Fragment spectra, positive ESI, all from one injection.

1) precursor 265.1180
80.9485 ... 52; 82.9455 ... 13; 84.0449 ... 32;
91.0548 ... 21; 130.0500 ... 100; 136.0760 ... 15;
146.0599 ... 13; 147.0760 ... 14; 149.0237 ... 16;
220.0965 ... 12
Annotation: Losses from the precursor: CH3NO to 220.0965, C5H7NO3 to 136.0760. Tentatively Phenylacetylglutamine, NC(=O)CCC(NC(=O)Cc1ccccc1)C(=O)O (C13H16N2O4, [M+H]+). (p = 0.56). Observed at 44 s.
Possible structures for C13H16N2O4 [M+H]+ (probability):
  Phenylacetylglutamine, NC(=O)CCC(NC(=O)Cc1ccccc1)C(=O)O: 0.56
  none of these: 0.44

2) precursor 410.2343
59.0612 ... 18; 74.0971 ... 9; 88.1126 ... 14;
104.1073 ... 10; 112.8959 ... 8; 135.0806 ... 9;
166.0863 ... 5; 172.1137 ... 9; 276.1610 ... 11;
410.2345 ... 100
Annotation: Small ions: 104.1073 C5H14NO+, 88.1126 C5H14N+, 59.0612 C2H7N2+. Possible markers: 104.1073 (choline). Observed at 45 s.

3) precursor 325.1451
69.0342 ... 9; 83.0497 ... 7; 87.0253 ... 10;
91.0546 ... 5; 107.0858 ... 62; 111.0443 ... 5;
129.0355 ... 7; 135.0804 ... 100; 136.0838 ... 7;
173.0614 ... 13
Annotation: Small ions: 107.0858 C8H11+, 83.0497 C5H7O+, 69.0342 C4H5O+. Observed at 45 s.

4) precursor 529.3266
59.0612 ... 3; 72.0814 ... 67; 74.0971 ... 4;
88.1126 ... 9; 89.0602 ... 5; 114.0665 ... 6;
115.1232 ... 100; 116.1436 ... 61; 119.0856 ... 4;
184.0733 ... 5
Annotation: Small ions: 116.1436 C7H18N+, 115.1232 C6H15N2+, 72.0814 C4H10N+. Tentative formulas, best first: C30H45N2O6+ (score 0.38, explains 93%). Observed at 53 s.

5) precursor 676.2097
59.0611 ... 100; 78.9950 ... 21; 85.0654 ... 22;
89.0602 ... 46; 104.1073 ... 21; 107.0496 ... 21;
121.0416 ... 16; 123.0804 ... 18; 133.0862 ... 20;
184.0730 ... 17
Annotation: Small ions: 89.0602 C4H9O2+, 85.0654 C5H9O+, 59.0611 C2H7N2+. Possible markers: 89.0602 (polyethylene glycol unit). Observed at 74 s.

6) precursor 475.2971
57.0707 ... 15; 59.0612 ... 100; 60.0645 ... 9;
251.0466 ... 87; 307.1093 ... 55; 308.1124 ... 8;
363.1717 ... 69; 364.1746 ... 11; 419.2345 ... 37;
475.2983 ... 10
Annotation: Losses from the precursor: C4H8 to 419.2345. C28H44O4P+; most likely C28H43O4P as [M+H]+. No structure assigned. (p = 0.92). Observed at 87 s.
Possible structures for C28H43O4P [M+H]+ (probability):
  bis(2,4-ditert-butylphenyl) hydrogen phosphate, CC(C)(C)c1ccc(OP(=O)(O)Oc2ccc(C(C)(C)C)cc2C(C)(C)C)c(C(C)(C)C)c1: 0.49
  bis(3,5-ditert-butylphenyl) hydrogen phosphate, CC(C)(C)c1cc(OP(=O)(O)Oc2cc(C(C)(C)C)cc(C(C)(C)C)c2)cc(C(C)(C)C)c1: 0.04
  CC(C)(C)CC(C)(C)c1ccc(OP(=O)(O)Oc2ccc(C(C)(C)CC(C)(C)C)cc2)cc1: 0.04
  bis(2,6-ditert-butylphenyl) hydrogen phosphate, CC(C)(C)c1cccc(C(C)(C)C)c1OP(=O)(O)Oc1c(C(C)(C)C)cccc1C(C)(C)C: 0.03
  none of these: 0.40

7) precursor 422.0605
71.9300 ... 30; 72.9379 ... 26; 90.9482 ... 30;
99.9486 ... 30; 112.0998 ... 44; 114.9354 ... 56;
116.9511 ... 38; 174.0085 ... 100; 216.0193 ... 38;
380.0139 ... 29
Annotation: Losses from the precursor: C3H6 to 380.0139. Observed at 107 s.

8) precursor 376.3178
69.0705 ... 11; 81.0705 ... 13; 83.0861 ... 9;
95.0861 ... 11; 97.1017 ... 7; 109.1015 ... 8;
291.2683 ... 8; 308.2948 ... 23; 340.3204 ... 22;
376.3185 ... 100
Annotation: Best ion formula, uncertain: C22H43NNaO2+. Another ion of the same compound would help confirm this. (p = 0.52). Observed at 133 s.

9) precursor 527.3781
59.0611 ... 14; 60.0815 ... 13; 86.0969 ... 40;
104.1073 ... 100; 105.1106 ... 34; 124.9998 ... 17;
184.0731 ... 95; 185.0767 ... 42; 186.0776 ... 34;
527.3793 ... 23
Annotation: Small ions: 104.1073 C5H14NO+, 86.0969 C5H12N+, 59.0611 C2H7N2+. Possible markers: 104.1073 (choline). Observed at 136 s.

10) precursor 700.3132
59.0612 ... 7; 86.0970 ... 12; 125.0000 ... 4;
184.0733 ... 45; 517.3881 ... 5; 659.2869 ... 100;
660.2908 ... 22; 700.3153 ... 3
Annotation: Small ions: 86.0970 C5H12N+, 59.0612 C2H7N2+. Observed at 161 s.

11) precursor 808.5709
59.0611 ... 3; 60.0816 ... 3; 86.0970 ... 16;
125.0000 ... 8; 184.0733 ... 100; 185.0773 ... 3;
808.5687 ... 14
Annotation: Tentatively CCCCCCCCCCCCCCCC(=O)OCC(COP(=O)([O-])OCC[N+](C)(C)C)OC(=O)CCCCCCCC1OOC(CCCCCCCC)O1 or a related isomer (C42H82NO11P, [M+H]+). (p = 0.52). Observed at 185 s.

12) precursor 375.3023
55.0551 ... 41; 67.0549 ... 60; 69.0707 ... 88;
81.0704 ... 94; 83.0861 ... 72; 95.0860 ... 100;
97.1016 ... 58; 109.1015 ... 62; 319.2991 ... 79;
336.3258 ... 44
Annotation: Small ions: 95.0860 C7H11+, 81.0704 C6H9+, 69.0707 C5H9+. Tentative formulas, best first: C23H39N2O2+ (score 0.14, explains 82%). Observed at 196 s.

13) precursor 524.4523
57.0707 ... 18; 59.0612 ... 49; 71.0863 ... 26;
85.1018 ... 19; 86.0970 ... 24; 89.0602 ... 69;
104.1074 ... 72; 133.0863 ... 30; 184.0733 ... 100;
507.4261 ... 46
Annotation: Losses from the precursor: NH3 to 507.4261. Small ions: 104.1074 C5H14NO+, 89.0602 C4H9O2+, 59.0612 C2H7N2+. Possible markers: 104.1074 (choline), 89.0602 (polyethylene glycol unit). Observed at 203 s.

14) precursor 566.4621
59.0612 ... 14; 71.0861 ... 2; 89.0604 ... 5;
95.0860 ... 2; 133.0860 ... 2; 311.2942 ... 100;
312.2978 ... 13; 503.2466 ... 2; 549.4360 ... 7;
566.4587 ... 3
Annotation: Likely CCCCCCCCCCCCCCCCCC(=O)OCCOCCOCCOCCOCCOCCO or a close isomer (C30H60O8, [M+NH4]+). (p = 0.70). Observed at 219 s.
Possible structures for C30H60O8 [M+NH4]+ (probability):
  CCCCCCCCCCCCCCCCCC(=O)OCCOCCOCCOCCOCCOCCO: 0.70
  none of these: 0.30

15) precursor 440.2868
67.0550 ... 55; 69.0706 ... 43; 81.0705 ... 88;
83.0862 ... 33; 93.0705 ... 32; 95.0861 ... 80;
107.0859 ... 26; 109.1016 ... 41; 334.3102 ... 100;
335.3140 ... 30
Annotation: Small ions: 95.0861 C7H11+, 81.0705 C6H9+, 67.0550 C5H7+. Observed at 225 s.

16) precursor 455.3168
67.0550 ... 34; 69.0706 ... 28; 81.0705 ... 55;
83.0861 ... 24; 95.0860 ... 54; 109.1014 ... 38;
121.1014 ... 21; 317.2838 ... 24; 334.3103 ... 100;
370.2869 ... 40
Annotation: Small ions: 109.1014 C8H13+, 95.0860 C7H11+, 81.0705 C6H9+. Observed at 226 s.

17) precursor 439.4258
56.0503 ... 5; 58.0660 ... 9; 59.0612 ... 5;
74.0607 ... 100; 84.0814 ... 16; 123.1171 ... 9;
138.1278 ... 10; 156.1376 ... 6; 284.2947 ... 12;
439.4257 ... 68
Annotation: Tentatively CCCCCCCCCCCCCCCCCC(=O)NC1CC(C)(C)N(O)C(C)(C)C1 or a related isomer (C27H54N2O2, [M+H]+). (p = 0.55). Observed at 229 s.
Possible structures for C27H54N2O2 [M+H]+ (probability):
  CCCCCCCCCCCCCCCCCC(=O)NC1CC(C)(C)N(O)C(C)(C)C1: 0.55
  none of these: 0.45

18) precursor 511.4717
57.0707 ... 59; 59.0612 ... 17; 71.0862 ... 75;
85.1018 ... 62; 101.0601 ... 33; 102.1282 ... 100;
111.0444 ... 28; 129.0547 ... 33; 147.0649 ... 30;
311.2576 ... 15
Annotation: Composition C32H63O4+; not identified further. Likely class: Fatty Acyls. (p = 0.99). Observed at 235 s.

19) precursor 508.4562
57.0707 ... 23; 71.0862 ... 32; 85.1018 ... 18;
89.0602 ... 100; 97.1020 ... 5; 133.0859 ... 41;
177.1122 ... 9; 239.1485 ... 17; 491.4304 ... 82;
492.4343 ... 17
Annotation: Losses from the precursor: NH3 to 491.4304. Tentatively 2-[2-[2-[2-(2-octadecoxyethoxy)ethoxy]ethoxy]ethoxy]ethanol, CCCCCCCCCCCCCCCCCCOCCOCCOCCOCCOCCO or a related isomer (C28H58O6, [M+NH4]+). Likely class: Organooxygen compounds. (p = 0.57). Observed at 266 s.
Possible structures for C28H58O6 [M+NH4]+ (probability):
  2-[2-[2-[2-(2-octadecoxyethoxy)ethoxy]ethoxy]ethoxy]ethanol, CCCCCCCCCCCCCCCCCCOCCOCCOCCOCCOCCO: 0.57
  none of these: 0.43

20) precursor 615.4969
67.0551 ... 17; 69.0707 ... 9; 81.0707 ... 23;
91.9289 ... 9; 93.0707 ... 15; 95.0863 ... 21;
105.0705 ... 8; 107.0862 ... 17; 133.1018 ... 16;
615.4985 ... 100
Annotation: C39H67O5+; most likely C39H66O5 as [M+H]+. No structure assigned. Likely class: Glycerolipids. (p = 0.84). Observed at 320 s.

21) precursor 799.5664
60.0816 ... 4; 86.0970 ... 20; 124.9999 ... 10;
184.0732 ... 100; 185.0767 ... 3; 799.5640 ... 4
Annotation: Tentatively the lipid PC 36:4;O (C44H80NO9P, [M+H]+). The selected precursor is its M+1 isotope peak. (p = 0.67). Observed at 336 s.

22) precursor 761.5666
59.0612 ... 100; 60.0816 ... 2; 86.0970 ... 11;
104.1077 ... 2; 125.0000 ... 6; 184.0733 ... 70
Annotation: Small ions: 86.0970 C5H12N+, 59.0612 C2H7N2+. Observed at 374 s.

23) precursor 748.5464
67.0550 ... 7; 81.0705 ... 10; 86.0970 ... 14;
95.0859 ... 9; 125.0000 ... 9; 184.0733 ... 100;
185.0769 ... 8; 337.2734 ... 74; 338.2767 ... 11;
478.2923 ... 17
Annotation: Tentatively the lipid PS O-34:1 (C40H78NO9P, [M+H]+). (p = 0.56). Observed at 382 s.

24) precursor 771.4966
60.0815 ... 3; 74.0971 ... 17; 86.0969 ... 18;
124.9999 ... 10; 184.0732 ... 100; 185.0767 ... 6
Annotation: Small ions: 86.0969 C5H12N+, 74.0971 C4H12N+. Observed at 451 s.

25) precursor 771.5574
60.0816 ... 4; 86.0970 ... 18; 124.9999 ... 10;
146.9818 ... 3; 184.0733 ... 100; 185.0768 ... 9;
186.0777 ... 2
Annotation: Best ion formula, uncertain: C42H80N2O8P+. (p = 0.57). Observed at 454 s.

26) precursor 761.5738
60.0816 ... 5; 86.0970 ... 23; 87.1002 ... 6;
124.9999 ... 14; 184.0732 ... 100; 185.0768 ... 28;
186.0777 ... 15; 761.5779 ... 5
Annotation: Small ions: 86.0970 C5H12N+, 60.0816 C3H10N+. Observed at 456 s.

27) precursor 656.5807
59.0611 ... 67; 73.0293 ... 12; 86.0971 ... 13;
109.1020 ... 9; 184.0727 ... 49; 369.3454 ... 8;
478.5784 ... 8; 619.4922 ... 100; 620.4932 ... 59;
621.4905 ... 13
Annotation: Small ions: 86.0971 C5H12N+, 73.0293 C3H5O2+, 59.0611 C2H7N2+. Observed at 498 s.

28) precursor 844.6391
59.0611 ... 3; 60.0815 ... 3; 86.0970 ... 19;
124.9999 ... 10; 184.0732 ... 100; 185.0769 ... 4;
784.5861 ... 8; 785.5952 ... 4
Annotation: Best ion formula, uncertain: C47H91NO9P+. (p = 0.65). Observed at 524 s.

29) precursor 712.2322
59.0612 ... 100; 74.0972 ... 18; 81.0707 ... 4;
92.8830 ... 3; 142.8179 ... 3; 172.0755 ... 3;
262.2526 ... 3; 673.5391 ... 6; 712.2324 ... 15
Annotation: Small ions: 74.0972 C4H12N+, 59.0612 C2H7N2+. Observed at 614 s.

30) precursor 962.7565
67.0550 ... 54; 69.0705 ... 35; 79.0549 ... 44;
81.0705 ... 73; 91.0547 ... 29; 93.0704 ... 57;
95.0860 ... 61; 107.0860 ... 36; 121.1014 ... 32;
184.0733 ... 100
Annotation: Small ions: 95.0860 C7H11+, 93.0704 C7H9+, 81.0705 C6H9+. Observed at 630 s.

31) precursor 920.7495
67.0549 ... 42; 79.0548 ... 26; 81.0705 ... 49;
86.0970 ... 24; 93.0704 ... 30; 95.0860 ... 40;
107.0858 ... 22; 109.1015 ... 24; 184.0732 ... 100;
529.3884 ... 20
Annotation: Small ions: 95.0860 C7H11+, 81.0705 C6H9+, 67.0549 C5H7+. Observed at 630 s.

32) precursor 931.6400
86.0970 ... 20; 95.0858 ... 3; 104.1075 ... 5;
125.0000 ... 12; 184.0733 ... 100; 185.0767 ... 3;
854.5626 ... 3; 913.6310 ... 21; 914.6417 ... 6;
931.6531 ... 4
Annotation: Losses from the precursor: H2O to 913.6310. Small ions: 86.0970 C5H12N+. Observed at 631 s.

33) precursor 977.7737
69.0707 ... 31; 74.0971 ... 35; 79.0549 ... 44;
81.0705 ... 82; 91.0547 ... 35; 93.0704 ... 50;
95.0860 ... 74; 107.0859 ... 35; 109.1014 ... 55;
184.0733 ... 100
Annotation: Small ions: 109.1014 C8H13+, 95.0860 C7H11+, 81.0705 C6H9+. Observed at 632 s.

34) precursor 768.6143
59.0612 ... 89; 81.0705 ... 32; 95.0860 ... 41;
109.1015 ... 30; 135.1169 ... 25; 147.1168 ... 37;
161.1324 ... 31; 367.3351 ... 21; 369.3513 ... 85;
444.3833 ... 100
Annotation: Best ion formula, uncertain: C48H82NO6+. (p = 0.54). Observed at 645 s.

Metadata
Organism: Homo sapiens
This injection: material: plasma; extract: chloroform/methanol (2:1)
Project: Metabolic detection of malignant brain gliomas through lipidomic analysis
